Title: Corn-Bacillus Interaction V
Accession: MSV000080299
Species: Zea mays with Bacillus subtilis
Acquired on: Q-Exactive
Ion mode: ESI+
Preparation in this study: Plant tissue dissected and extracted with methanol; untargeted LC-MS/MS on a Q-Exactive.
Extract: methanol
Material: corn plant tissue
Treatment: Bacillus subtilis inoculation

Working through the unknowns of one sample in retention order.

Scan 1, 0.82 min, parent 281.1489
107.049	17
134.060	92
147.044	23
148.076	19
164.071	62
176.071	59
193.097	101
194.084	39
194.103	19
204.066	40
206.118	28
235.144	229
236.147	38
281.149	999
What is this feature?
Main product ions: 235.144 C13H19N2O2+, 193.097 C10H13N2O2+, 134.060 C8H8NO+. Best ion formula, uncertain: C14H21N2O4+.
Ranked candidates for C14H20N2O4 [M+H]+: CC(C)NCC(=O)NC(Cc1ccc(O)cc1)C(=O)O (18%); not listed (82%)

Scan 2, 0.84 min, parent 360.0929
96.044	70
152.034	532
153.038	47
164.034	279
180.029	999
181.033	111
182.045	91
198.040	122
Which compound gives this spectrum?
[M+H]+ of C14H17NO10; a weak lead is TRIBOA-glucoside, O=C1C(OC2OC(CO)C(O)C(O)C2O)Oc2cc(O)ccc2N1O or something close to it.
Ranked candidates for C14H17NO10 [M+H]+: TRIBOA-glucoside, O=C1C(OC2OC(CO)C(O)C(O)C2O)Oc2cc(O)ccc2N1O (54%); not listed (46%)

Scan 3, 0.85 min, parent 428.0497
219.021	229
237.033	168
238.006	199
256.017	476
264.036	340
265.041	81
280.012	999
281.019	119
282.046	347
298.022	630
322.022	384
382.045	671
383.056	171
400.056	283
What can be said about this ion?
Likely metal adduct ion.

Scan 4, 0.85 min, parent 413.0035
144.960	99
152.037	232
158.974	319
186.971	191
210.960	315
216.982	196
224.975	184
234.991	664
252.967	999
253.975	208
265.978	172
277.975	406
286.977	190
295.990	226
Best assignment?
Likely inorganic or metal-containing ion.

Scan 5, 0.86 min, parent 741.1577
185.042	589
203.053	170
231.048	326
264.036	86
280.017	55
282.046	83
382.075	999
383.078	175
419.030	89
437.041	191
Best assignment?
C28H34N2NaO20+; most likely C14H17NO10 as [2M+Na]+. No structure assigned. Another ion of the same compound would help confirm this.

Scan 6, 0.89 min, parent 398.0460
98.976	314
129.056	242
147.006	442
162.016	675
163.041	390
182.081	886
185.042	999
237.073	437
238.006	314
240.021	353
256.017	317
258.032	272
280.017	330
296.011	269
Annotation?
Not annotated.

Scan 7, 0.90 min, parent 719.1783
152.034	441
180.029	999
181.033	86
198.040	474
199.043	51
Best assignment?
Peaks explained: 198.040 C8H8NO5+, 180.029 C8H6NO4+, 152.034 C7H6NO3+. Best ion formula, uncertain: C28H35N2O20+.
Ranked candidates for C14H17NO10 [2M+H]+: TRIBOA-glucoside, O=C1C(OC2OC(CO)C(O)C(O)C2O)Oc2cc(O)ccc2N1O (30%); not listed (70%)

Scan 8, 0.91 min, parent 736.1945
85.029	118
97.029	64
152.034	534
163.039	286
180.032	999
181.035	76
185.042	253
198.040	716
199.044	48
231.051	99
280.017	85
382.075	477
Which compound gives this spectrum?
Small ions: 97.029 C5H5O2+, 85.029 C4H5O2+.

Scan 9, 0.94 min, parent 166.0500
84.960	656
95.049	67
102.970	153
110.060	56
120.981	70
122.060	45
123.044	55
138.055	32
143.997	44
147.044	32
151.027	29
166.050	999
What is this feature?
Composition C8H8NO3+; not identified further. Possibly formed in the source.

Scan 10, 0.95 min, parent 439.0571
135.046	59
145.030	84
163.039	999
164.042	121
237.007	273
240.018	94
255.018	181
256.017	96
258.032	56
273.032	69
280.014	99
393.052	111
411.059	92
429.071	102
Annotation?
Reads as calcium adduct ion (CaC17H19O11+). A better scan would help confirm this.

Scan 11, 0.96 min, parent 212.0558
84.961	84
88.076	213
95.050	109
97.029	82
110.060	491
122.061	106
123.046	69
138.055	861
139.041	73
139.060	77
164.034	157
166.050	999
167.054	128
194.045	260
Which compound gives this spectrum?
[M+H]+ of C9H9NO5, probably DIMBOA, COc1ccc2c(c1)OC(O)C(=O)N2O. Likely class: Benzoxazines.
Ranked candidates for C9H9NO5 [M+H]+: DIMBOA, COc1ccc2c(c1)OC(O)C(=O)N2O (77%); not listed (23%)

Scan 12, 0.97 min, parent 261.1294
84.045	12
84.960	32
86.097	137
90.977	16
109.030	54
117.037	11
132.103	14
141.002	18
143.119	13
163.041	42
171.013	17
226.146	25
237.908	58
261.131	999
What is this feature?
Likely inorganic or metal-containing ion. A better scan would help confirm this.

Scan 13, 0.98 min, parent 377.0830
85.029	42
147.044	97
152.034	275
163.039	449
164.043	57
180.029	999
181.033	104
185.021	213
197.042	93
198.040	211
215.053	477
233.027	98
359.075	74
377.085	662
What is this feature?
Main product ions: 233.027 C6H10NaO8+, 215.053 C7H12NaO6+, 185.021 C9H6NaO3+, 163.039 C9H7O3+. Best ion formula, uncertain: C16H18NaO9+.

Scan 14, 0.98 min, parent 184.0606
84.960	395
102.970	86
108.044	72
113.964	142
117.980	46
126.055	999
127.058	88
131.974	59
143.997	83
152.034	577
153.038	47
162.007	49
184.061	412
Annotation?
Peaks explained: 152.034 C7H6NO3+, 126.055 C6H8NO2+, 108.044 C6H6NO+. C8H10NO4+; most likely C8H9NO4 as [M+H]+. No structure assigned.

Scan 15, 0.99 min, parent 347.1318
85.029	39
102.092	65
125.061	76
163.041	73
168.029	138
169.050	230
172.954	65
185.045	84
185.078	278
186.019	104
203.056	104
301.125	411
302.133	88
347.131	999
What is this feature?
C13H24NaO9+; most likely C13H24O9 as [M+Na]+. No structure assigned. A better scan would help confirm this.

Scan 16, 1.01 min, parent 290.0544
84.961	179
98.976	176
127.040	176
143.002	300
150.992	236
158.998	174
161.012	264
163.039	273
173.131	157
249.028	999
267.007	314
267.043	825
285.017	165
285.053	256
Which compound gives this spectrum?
Reads as calcium adduct ion (CaC10H15N2O4Na+).

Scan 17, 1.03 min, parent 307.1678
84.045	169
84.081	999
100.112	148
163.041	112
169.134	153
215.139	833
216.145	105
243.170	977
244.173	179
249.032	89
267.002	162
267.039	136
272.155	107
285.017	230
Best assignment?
Candidate ion formulas, none certain: C13H27N2O4S+ (score 0.22, explains 72%). Small ions: 100.112 C6H14N+, 84.081 C5H10N+, 84.045 C4H6NO+.

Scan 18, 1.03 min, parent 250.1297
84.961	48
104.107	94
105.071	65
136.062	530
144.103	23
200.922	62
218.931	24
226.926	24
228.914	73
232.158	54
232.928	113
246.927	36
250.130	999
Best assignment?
Small ions: 104.107 C5H14NO+.

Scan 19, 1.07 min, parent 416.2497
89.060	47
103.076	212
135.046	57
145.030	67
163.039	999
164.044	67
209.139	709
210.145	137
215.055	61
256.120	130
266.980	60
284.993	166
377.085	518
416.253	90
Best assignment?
Best ion formula, uncertain: C17H38NO10+. This spectrum alone may not be enough to confirm it.
Ranked candidates for C17H34O10 [M+NH4]+: COC(=O)COCCOCCOCCOCCOCCOCCOCCO (27%); O=C(O)CCOCCOCCOCCOCCOCCOCCOCCO (3%); not listed (70%)

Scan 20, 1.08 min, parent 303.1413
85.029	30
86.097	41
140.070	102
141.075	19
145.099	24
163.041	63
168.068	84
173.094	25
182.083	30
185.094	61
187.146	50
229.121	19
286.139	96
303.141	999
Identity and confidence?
Small ions: 86.097 C5H12N+, 85.029 C4H5O2+.

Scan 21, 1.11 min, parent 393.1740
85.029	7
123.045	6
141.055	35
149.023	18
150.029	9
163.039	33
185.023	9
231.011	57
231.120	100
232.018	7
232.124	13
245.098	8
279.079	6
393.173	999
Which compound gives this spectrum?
C15H30NaO10+; most likely C15H30O10 as [M+Na]+. No structure assigned. A better scan would help confirm this.

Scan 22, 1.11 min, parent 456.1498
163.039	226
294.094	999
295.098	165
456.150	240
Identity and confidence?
C18H27NNaO11+; most likely C18H27NO11 as [M+Na]+. No structure assigned. Another ion of the same compound would help confirm this.

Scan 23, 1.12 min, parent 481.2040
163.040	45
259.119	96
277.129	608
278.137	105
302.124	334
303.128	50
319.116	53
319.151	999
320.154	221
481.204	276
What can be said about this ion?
Best ion formula, uncertain: C19H33N2O12+. A better scan would help confirm this.

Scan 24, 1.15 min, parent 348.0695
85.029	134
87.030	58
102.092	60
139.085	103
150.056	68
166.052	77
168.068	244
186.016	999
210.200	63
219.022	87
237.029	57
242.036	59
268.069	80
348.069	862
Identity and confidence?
C14H15NNaO8+; most likely C14H15NO8 as [M+Na]+. No structure assigned. Another ion of the same compound would help confirm this.

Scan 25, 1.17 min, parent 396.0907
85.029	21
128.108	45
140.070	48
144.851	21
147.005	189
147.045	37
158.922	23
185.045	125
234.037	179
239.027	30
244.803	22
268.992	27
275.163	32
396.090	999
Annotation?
Best ion formula, uncertain: C15H19NNaO10+. A better scan would help confirm this.
Ranked candidates for C15H19NO10 [M+Na]+: DIMBOA + O-Hex, COc1ccc2c(c1)OC(OC1OC(CO)C(O)C(O)C1O)C(=O)N2O (19%); not listed (81%)

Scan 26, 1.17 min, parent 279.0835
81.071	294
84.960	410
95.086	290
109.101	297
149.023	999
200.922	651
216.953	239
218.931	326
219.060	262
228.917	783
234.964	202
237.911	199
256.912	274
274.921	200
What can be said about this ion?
Small ions: 109.101 C8H13+, 95.086 C7H11+, 81.071 C6H9+.

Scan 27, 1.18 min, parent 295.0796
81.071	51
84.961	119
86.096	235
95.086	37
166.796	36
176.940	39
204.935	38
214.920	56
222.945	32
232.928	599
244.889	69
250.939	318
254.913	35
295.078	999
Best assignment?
Likely inorganic or metal-containing ion.

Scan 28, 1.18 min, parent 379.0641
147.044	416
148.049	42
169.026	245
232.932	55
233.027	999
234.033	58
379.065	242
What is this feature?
[M+Na]+ of C15H16O10; best candidate, uncertain: Coumaroyl + C6H9O8, O=C(C=Cc1ccc(O)cc1)OC(C(=O)O)C(O)C(O)C(O)C(=O)O.
Ranked candidates for C15H16O10 [M+Na]+: Coumaroyl + C6H9O8, O=C(C=Cc1ccc(O)cc1)OC(C(=O)O)C(O)C(O)C(O)C(=O)O (66%); not listed (34%)

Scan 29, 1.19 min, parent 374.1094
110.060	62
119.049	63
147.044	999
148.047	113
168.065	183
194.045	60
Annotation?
[M+H]+ of C15H19NO10; a weak lead is DIMBOA + O-Hex, COc1ccc2c(c1)OC(OC1OC(CO)C(O)C(O)C1O)C(=O)N2O or something close to it. A better scan would help confirm this.
Ranked candidates for C15H19NO10 [M+H]+: DIMBOA + O-Hex, COc1ccc2c(c1)OC(OC1OC(CO)C(O)C(O)C1O)C(=O)N2O (61%); COc1ccc2c(c1)OC(O)C(=O)N2OC1OC(CO)C(O)C(O)C1O (5%); COc1ccc2c(c1)ON(O)C(=O)C2OC1OC(CO)C(O)C(O)C1O (3%); not listed (31%)
